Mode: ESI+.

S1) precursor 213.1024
s [above 40% of base peak]:
195.092 [C13H11N2+ (H2O lost)], 196.076 [C13H10NO+ (NH3 lost)], 213.102 [precursor]
m [10-40%]:
167.074, 168.079 [C12H10N+ (CH3NO lost)]
w [below 10%]:
74.976, 115.050, 117.070 [C9H9+ (C4H4N2O lost)], 127.019, 139.055, 141.955, 144.084, 150.060, 153.050, 154.066 [C11H8N+ (C2H5NO lost)], 158.060, 159.092 [C10H11N2+ (C3H2O lost)], 166.061, 166.128, 169.060, 169.081, 170.061 [C11H8NO+ (C2H5N lost)], 171.100, 172.076 [C11H10NO+ (C2H3N lost)], 177.052, 184.079, 185.108 [C12H13N2+ (CO lost)], 185.167, 186.084, 186.112, 197.078, 198.081
Likely formula C13H12N2O ([M+H]+, ion C13H13N2O+). Eluted at 172 s.
Chance of each structure for C13H12N2O [M+H]+: 2-(1H-indol-3-yl)-2,3-dihydro-1H-pyridin-4-one, O=C1C=CNC(c2c[nH]c3ccccc23)C1 (0.06); 1-(4,9-dihydro-3H-pyrido[3,4-b]indol-1-yl)ethanone, CC(=O)C1=NCCc2c1[nH]c1ccccc21 (0.04); not listed (0.90)

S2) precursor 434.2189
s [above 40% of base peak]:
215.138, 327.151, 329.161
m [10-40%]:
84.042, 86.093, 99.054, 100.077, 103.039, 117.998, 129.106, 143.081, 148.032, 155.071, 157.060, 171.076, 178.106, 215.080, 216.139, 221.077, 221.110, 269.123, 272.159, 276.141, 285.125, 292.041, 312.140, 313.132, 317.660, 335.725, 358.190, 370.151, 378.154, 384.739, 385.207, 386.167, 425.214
Mass differences fit C4H8 to 378.154. By mass alone: 103.039 C4H7O3+. Eluted at 94 s.

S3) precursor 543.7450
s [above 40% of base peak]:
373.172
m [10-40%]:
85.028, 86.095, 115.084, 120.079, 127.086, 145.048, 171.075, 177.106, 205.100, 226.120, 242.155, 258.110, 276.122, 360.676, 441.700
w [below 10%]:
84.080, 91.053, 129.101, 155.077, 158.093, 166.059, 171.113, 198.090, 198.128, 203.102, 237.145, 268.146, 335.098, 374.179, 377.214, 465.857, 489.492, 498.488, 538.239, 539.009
By mass alone: 85.028 C4H5O2+, 84.080 C5H10N+. Eluted at 119 s.

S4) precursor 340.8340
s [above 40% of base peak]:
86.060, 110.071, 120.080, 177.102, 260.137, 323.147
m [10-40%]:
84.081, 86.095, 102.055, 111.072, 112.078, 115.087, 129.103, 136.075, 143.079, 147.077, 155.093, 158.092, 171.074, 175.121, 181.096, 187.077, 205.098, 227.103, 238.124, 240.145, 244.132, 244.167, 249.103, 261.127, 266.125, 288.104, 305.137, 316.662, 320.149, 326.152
By mass alone: 129.103 C6H13N2O+, 115.087 C5H11N2O+, 102.055 C4H8NO2+, 86.095 C5H12N+, 86.060 C4H8NO+, 84.081 C5H10N+. Eluted at 53 s.

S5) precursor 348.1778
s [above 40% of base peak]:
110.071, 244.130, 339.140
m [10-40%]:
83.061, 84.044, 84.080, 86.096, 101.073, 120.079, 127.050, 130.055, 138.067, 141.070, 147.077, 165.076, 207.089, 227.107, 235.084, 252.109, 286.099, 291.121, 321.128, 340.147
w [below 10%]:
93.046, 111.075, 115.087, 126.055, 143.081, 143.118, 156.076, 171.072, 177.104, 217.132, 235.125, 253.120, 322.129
By mass alone: 143.118 C7H15N2O+, 141.070 C11H9+, 126.055 C6H8NO2+, 115.087 C5H11N2O+, 86.096 C5H12N+, 84.080 C5H10N+, 84.044 C4H6NO+, 83.061 C4H7N2+. Eluted at 44 s.

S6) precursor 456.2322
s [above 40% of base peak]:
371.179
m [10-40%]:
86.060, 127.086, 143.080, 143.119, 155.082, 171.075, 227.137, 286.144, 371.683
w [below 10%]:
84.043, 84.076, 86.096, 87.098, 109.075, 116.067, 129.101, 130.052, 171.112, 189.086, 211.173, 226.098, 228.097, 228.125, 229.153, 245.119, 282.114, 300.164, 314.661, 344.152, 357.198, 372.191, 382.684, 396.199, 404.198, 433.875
By mass alone: 143.119 C7H15N2O+, 86.096 C5H12N+, 86.060 C4H8NO+. Candidate ion formulas, none certain: C25H34N3O3S+, score 0.21. Eluted at 124 s.

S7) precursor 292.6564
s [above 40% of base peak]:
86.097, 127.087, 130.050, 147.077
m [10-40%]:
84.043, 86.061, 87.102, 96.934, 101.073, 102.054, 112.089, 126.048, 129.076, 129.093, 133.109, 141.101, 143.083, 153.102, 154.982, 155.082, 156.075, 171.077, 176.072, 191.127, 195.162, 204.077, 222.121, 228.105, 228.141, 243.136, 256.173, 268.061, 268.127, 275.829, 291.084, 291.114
By mass alone: 86.097 C5H12N+, 86.061 C4H8NO+. Eluted at 87 s.

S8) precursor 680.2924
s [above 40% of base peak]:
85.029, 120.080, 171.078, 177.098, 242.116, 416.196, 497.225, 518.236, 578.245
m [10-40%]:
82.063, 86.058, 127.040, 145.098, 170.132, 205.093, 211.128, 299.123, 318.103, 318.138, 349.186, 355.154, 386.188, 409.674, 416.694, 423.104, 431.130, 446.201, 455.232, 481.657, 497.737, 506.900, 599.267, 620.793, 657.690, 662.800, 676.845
Mass differences fit C6H10O5 to 518.236. By mass alone: 85.029 C4H5O2+. Eluted at 119 s.

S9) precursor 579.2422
s [above 40% of base peak]:
375.151
m [10-40%]:
86.061, 120.082, 143.083, 171.077 [C10H9N3+•], 376.155
w [below 10%]:
101.071 [C4H9N2O+], 102.055, 129.102 [C6H13N2O+], 171.056 [C10H7N2O+], 173.128, 177.104, 205.096 [C11H13N2O2+], 213.100, 226.042, 231.114, 245.131, 332.161, 346.098, 350.212, 356.152, 357.179, 366.040, 371.185, 377.154, 380.169, 413.180, 415.151, 418.209, 420.024, 428.204, 439.517, 446.203, 455.159, 576.281, 577.296
Likely formula C25H34N6O10 ([M+H]+, ion C25H35N6O10+). Eluted at 116 s.
Chance of each structure for C25H34N6O10 [M+H]+: CC(NC(=O)CNC(=O)C1CC(O)CN1C(=O)C(Cc1ccccc1)NC(=O)CN)C(=O)NC(CC(=O)O)C(=O)O (in silico) (0.22); not listed (0.78)

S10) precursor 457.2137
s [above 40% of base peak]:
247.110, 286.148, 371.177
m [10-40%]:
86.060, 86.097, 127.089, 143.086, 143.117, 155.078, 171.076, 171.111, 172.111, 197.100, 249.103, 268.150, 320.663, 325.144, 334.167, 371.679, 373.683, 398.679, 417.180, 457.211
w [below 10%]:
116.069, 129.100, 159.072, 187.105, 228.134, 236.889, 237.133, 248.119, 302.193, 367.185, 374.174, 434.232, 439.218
By mass alone: 172.111 C12H14N+, 143.086 C11H11+, 116.069 C5H10NO2+, 86.097 C5H12N+, 86.060 C4H8NO+. Eluted at 119 s.

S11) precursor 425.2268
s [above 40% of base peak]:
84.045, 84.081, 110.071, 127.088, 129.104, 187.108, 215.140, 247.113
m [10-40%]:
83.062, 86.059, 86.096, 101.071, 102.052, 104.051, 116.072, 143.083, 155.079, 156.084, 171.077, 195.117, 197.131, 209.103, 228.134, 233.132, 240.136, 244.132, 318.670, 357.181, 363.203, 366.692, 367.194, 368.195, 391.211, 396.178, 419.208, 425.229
By mass alone: 127.088 C6H11N2O+, 101.071 C4H9N2O+, 86.096 C5H12N+, 86.059 C4H8NO+, 84.081 C5H10N+, 84.045 C4H6NO+. Eluted at 128 s.

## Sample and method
Source given for the study: Homo sapiens
Acquired on: maXis
Method: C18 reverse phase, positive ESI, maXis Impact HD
Extract: SPE, 100% methanol elution
Setting: aerobic
Strain: Bacillus smithii 7 3 47FAA
Material: culture supernatant
Medium: brain heart infusion broth
Project: HMP cultures full set
Keywords: bacteria, cultures, gut
Accession: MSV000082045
